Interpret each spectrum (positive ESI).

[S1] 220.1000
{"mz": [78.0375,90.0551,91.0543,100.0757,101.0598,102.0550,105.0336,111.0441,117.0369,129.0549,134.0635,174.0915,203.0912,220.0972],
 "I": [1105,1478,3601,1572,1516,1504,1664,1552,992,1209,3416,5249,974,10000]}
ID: Low-mass fragments fit 129.0549 C6H9O3+, 102.0550 C4H8NO2+, 101.0598 C5H9O2+, 100.0757 C5H10NO+, 90.0551 C3H8NO2+. It comes off at 67 s.

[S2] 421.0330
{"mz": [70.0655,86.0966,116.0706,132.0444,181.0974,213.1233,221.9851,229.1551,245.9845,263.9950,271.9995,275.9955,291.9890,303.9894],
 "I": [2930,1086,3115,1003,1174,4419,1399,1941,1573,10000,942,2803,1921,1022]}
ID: Low-mass fragments fit 116.0706 C5H10NO2+, 86.0966 C5H12N+, 70.0655 C4H8N+. Possible markers: 70.0655 (proline immonium). It comes off at 63 s.

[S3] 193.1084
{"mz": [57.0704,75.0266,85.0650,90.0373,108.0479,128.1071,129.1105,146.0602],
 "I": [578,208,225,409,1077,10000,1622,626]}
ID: Best ion formula, uncertain: C8H18NO2S+. The selected precursor is its M+1 isotope peak. (p = 0.58). It comes off at 69 s.

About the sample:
Species: Homo sapiens
Acquired on: Q Exactive
Sample metadata: extract: methanol; method: C18 positive ESI, Q Exactive; material: urine; clinical group: healthy
Study: Amerindians UrbanizationGradient
Accession: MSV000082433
